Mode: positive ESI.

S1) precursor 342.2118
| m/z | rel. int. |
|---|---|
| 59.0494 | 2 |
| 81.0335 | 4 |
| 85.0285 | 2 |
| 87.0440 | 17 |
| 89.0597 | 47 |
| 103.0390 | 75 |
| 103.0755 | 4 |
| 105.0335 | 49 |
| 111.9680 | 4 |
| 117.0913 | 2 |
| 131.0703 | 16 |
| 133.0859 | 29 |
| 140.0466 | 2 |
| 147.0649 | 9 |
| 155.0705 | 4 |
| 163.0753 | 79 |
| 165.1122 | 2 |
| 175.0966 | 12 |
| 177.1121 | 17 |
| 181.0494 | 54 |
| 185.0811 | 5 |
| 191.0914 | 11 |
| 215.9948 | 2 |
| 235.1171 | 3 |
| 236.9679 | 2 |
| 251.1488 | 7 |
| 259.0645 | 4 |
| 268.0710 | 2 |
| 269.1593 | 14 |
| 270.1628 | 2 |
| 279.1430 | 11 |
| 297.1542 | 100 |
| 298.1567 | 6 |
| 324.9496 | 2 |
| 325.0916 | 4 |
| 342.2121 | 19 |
C14H32NO8+; most likely C14H28O8 as [M+NH4]+. No structure assigned. Estimated probability 0.88. tR 1.5 min.
Assigned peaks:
  87.0440 = C4H7O2+
  89.0597 = C4H9O2+
  103.0390 = C4H7O3+
  103.0755 = C5H11O2+
  105.0335 = C7H5O+
  131.0703 = C6H11O3+
  133.0859 = C6H13O3+
  147.0649 = C6H11O4+
  163.0753 = C10H11O2+
  175.0966 = C8H15O4+
  177.1121 = C8H17O4+
  181.0494 = C9H9O4+
  185.0811 = C9H13O4+
  251.1488 = C11H23O6+
  269.1593 = C11H25O7+
  279.1430 = C12H23O7+
  297.1542 = C12H25O8+
  342.2121 = C14H32NO8+ precursor
Candidates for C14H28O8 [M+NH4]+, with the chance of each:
  CCOC(=O)COCCOCCOCCOCCOCCO, p=0.12
  none of these, p=0.88

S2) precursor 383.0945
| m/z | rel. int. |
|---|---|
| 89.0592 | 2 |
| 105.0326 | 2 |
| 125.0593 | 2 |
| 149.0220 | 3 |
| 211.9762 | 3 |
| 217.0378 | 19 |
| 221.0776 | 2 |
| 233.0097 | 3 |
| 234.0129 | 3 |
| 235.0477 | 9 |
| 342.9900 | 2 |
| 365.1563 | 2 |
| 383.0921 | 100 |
Fragments with one fitting formula: 125.0593 C7H9O2+, 89.0592 C4H9O2+. tR 1.5 min.

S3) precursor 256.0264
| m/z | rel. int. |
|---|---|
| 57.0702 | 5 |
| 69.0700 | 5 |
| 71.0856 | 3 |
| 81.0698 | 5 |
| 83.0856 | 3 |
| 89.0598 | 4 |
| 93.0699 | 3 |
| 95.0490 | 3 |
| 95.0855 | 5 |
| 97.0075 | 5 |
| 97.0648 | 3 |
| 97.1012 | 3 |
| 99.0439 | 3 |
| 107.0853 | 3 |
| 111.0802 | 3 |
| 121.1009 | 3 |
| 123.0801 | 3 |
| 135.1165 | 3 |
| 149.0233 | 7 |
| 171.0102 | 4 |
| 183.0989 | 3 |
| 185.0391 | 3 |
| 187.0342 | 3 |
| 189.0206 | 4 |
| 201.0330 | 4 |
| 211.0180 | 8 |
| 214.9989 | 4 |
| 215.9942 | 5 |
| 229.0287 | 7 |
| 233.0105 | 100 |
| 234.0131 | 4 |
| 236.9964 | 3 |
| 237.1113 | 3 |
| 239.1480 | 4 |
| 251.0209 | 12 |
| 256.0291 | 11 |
Likely iron adduct ion: FeC9H14NO4+. Estimated probability 0.76. tR 1.5 min.

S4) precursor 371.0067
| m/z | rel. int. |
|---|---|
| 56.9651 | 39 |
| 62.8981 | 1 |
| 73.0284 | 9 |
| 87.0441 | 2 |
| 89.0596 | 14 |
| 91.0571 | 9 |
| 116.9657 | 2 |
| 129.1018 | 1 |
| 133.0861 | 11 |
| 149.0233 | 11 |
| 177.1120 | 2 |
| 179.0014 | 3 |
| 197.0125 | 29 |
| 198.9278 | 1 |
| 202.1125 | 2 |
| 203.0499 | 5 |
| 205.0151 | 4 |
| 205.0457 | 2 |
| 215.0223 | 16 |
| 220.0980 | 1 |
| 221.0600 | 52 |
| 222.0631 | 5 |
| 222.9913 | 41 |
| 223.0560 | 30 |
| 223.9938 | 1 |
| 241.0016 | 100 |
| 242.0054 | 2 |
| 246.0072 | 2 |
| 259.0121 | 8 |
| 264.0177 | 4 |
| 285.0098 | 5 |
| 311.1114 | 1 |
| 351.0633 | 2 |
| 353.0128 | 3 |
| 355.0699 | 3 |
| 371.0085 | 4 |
Fragments with one fitting formula: 133.0861 C6H13O3+, 89.0596 C4H9O2+, 73.0284 C3H5O2+. tR 1.5 min.

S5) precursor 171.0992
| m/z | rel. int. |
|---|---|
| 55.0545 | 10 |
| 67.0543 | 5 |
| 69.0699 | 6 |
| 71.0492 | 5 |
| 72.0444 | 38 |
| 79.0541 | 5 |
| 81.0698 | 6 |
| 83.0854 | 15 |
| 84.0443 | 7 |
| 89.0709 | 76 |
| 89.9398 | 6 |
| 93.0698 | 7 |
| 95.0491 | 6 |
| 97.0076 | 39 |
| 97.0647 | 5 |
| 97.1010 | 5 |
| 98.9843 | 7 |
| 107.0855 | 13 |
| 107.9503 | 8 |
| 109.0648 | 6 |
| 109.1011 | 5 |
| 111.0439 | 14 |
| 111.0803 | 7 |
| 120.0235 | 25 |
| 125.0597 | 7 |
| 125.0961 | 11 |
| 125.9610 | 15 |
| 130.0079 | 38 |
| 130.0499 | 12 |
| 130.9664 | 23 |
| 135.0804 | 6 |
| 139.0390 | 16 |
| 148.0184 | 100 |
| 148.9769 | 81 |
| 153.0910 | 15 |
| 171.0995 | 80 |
Fragments with one fitting formula: 125.0597 C7H9O2+, 111.0439 C6H7O2+, 95.0491 C6H7O+. tR 1.5 min.

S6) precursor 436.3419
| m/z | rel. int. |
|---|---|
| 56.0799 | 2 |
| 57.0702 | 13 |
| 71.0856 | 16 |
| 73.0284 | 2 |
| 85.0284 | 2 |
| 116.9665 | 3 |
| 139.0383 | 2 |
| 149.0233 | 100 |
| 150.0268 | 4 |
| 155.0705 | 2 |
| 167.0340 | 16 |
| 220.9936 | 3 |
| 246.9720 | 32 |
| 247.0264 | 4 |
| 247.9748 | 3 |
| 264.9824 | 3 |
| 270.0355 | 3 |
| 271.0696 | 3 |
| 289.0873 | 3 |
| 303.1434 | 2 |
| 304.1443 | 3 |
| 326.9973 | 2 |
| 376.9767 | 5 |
Ion formula C26H46NO4+; adduct and structure open. This scan alone may not settle the call. Estimated probability 0.97. tR 1.5 min.
Assigned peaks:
  57.0702 = C4H9+
  71.0856 = C5H11+
  149.0233 = C8H5O3+
  167.0340 = C8H7O4+

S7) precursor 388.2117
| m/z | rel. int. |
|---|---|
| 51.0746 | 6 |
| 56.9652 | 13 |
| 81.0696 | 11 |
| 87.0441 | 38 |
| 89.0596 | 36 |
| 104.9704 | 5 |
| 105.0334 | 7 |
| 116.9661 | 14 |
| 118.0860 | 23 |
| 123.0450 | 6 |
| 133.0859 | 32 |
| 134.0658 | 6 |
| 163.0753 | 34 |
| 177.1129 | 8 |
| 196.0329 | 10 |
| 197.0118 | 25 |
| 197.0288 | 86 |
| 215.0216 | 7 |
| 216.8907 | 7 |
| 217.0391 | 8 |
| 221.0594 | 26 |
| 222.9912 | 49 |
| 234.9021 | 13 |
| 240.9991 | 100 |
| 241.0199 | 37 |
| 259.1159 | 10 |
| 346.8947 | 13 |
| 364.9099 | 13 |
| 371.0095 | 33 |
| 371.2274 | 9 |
Tentative composition C22H30NO5+. Much of the strong signal is not assigned to this ion. tR 1.5 min.

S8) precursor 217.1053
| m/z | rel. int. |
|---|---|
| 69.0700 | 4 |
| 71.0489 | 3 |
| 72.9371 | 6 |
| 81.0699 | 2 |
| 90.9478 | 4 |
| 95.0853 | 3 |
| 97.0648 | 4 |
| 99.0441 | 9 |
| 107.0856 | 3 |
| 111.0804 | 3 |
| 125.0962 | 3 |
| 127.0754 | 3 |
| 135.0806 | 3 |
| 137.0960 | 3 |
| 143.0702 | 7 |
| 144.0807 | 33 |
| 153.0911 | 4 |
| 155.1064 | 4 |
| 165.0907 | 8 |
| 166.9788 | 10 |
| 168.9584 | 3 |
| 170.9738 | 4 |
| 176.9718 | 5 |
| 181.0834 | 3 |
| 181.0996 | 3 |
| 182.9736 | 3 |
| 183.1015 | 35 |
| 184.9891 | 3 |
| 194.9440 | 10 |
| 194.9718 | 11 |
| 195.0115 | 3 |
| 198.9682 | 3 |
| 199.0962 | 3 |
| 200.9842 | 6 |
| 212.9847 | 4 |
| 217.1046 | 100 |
Fragments with one fitting formula: 155.1064 C9H15O2+, 153.0911 C9H13O2+, 143.0702 C7H11O3+, 137.0960 C9H13O+, 127.0754 C7H11O2+, 125.0962 C8H13O+, 111.0804 C7H11O+, 107.0856 C8H11+, 99.0441 C5H7O2+, 97.0648 C6H9O+, 95.0853 C7H11+, 81.0699 C6H9+, 71.0489 C4H7O+, 69.0700 C5H9+. tR 1.5 min.

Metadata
Source given for the study: built environment
Mass spectrometer: Q Exactive
Preparation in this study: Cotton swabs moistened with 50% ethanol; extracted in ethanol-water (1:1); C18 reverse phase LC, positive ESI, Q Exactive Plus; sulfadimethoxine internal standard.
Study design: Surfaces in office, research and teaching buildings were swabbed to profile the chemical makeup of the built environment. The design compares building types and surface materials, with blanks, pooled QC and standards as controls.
Setting: research building
Surface location: stair_handrail
Material: wood surface swab
Method: C18 positive ESI Q Exactive Plus
Extract: 50% ethanol
Data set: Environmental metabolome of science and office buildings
